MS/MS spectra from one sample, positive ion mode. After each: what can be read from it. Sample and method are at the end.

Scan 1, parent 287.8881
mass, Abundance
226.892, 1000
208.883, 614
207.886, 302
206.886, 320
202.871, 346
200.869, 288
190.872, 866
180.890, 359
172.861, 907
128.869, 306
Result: Reads as inorganic or metal-containing ion. Estimated probability 0.65. Elutes at 11.9 min.

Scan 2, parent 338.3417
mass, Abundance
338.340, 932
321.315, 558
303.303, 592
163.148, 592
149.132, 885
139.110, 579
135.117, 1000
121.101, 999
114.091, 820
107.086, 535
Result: Ion C22H44NO+, likely [M+H]+ of C22H43NO; structure open. Estimated probability 0.96. Elutes at 12.3 min.
Assigned peaks: 338.340: precursor; 321.315: C22H41O+ (NH3 lost); 303.303: C22H39+ (H2O + NH3 lost); 163.148: C12H19+ (C10H25NO lost); 149.132: C11H17+ (C11H27NO lost); 139.110: C9H15O+ (C13H29N lost); 135.117: C10H15+; 121.101: C9H13+; 114.091: C6H12NO+; 107.086: C8H11+

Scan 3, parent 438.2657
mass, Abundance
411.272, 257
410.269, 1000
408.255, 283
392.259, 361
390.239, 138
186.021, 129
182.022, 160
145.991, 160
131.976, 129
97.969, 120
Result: Neutral losses: CO to 410.269, CH2O to 408.255, CH2O2 to 392.259. Elutes at 12.3 min.

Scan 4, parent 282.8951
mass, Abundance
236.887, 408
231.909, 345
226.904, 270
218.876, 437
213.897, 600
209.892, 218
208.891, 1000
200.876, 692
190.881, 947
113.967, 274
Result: Reads as inorganic or metal-containing ion. Estimated probability 0.80. Elutes at 12.4 min.

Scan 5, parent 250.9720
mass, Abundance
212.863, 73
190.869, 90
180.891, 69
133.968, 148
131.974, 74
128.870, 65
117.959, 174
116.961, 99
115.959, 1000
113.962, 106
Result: Reads as inorganic or metal-containing ion. Estimated probability 0.65. Elutes at 12.7 min.

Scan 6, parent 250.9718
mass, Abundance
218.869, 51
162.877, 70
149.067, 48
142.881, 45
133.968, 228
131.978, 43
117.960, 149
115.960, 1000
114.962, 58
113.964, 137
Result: Reads as inorganic or metal-containing ion. Estimated probability 0.65. Elutes at 12.9 min.

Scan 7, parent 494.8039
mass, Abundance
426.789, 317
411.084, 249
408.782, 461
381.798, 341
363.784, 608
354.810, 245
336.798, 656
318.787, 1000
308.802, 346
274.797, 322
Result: Reads as inorganic or metal-containing ion. Estimated probability 0.65. Elutes at 13.1 min.

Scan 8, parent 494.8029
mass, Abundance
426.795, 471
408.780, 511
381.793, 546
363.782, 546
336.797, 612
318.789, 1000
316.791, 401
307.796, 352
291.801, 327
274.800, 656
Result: Reads as inorganic or metal-containing ion. Estimated probability 0.65. Elutes at 13.2 min.

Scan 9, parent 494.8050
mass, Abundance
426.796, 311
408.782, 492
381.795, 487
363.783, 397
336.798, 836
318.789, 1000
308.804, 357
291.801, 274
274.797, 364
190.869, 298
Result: Reads as inorganic or metal-containing ion. Estimated probability 0.65. Elutes at 13.2 min.

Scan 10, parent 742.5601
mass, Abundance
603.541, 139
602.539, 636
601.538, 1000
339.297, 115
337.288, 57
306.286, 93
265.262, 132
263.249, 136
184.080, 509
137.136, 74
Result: Best ion formula, uncertain: C49H76NO2S+. A better scan would help confirm this. Elutes at 13.4 min.

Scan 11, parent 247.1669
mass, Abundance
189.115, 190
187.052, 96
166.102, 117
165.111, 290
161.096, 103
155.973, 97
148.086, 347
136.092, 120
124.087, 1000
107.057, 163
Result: Best ion formula, uncertain: C12H19N6+. A better scan would help confirm this. Estimated probability 0.80. Elutes at 14.0 min.
Assigned peaks: 148.086: C8H10N3+ (C4H9N3 lost); 124.087: C6H10N3+ (C6H9N3 lost)

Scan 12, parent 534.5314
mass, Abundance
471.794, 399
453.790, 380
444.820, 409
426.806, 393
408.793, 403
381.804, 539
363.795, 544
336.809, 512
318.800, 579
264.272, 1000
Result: Reads as inorganic or metal-containing ion. Estimated probability 0.65. Elutes at 14.0 min.

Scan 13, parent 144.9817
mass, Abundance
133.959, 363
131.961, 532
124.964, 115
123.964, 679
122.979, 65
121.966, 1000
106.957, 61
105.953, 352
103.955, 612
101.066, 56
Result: Reads as inorganic or metal-containing ion. Estimated probability 0.80. Elutes at 14.1 min.

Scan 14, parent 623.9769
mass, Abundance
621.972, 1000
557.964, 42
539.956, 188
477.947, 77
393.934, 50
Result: Reads as inorganic or metal-containing ion. Estimated probability 0.80. Elutes at 14.3 min.

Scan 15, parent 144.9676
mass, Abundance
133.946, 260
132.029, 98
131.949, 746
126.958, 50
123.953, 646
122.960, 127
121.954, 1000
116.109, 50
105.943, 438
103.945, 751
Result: Reads as inorganic or metal-containing ion. Estimated probability 0.80. Elutes at 14.6 min.

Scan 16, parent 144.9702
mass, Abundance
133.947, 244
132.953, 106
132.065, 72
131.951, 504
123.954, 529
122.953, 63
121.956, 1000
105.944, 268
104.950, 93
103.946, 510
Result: Reads as inorganic or metal-containing ion. Estimated probability 0.80. Elutes at 15.1 min.

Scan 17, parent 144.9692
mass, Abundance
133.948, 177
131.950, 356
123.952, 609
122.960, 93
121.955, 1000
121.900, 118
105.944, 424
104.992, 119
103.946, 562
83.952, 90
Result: Reads as inorganic or metal-containing ion. Estimated probability 0.80. Elutes at 15.7 min.

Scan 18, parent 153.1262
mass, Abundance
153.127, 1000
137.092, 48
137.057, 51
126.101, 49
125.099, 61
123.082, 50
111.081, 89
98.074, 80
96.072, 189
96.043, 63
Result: Best ion formula, uncertain: C10H17O+. A better scan would help confirm this. Elutes at 16.0 min.

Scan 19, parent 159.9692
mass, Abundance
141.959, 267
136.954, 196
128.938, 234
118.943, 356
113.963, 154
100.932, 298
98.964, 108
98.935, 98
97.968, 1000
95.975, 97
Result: Best ion formula, uncertain: C4H2NO4S+. The call may need more than this one scan. Elutes at 16.3 min.

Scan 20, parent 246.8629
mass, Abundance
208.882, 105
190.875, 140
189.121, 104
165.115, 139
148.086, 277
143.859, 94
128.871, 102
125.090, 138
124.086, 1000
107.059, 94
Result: No annotation. Elutes at 16.3 min.

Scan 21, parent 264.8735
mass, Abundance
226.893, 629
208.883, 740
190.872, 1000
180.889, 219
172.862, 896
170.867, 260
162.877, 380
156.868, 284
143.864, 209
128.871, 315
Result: Reads as inorganic or metal-containing ion. Estimated probability 0.80. Elutes at 16.3 min.

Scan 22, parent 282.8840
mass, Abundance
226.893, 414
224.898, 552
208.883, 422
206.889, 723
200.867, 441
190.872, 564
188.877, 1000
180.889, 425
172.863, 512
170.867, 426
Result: Reads as inorganic or metal-containing ion. Estimated probability 0.65. Elutes at 16.3 min.

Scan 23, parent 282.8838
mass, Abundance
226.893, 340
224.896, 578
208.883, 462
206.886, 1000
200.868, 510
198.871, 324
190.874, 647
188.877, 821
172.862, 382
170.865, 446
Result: Reads as inorganic or metal-containing ion. A better scan would help confirm this. Estimated probability 0.78. Elutes at 16.3 min.

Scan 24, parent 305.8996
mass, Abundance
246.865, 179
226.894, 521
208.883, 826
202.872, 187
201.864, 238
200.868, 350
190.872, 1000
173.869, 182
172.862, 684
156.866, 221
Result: Reads as inorganic or metal-containing ion. Estimated probability 0.80. Elutes at 16.3 min.

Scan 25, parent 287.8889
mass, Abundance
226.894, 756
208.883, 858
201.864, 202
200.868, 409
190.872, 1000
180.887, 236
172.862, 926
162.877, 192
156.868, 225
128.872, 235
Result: Reads as inorganic or metal-containing ion. Estimated probability 0.80. Elutes at 16.3 min.

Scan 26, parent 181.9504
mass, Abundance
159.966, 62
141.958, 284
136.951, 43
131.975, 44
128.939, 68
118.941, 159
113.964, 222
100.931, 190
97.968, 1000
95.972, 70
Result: Reads as inorganic or metal-containing ion. Estimated probability 0.80. Elutes at 16.4 min.

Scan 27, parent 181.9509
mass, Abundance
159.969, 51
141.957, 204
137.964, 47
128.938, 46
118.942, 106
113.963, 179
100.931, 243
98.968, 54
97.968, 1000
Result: Reads as inorganic or metal-containing ion. Estimated probability 0.80. Elutes at 16.4 min.

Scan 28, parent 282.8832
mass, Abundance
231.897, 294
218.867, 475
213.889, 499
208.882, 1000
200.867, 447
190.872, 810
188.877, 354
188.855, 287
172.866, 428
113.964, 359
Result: Reads as inorganic or metal-containing ion. Estimated probability 0.65. Elutes at 16.5 min.

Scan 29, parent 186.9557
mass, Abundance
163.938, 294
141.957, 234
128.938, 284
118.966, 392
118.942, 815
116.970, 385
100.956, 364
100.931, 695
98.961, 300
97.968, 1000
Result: Reads as inorganic or metal-containing ion. Estimated probability 0.80. Elutes at 16.6 min.

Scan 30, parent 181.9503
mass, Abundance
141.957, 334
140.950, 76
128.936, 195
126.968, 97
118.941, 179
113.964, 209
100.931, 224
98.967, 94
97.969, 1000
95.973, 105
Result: Reads as inorganic or metal-containing ion. Estimated probability 0.80. Elutes at 16.7 min.

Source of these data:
Organism or sample type: Homo sapiens
Mass spectrometer: maXis
Sample: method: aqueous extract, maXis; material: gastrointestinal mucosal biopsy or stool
Project: Human dataset
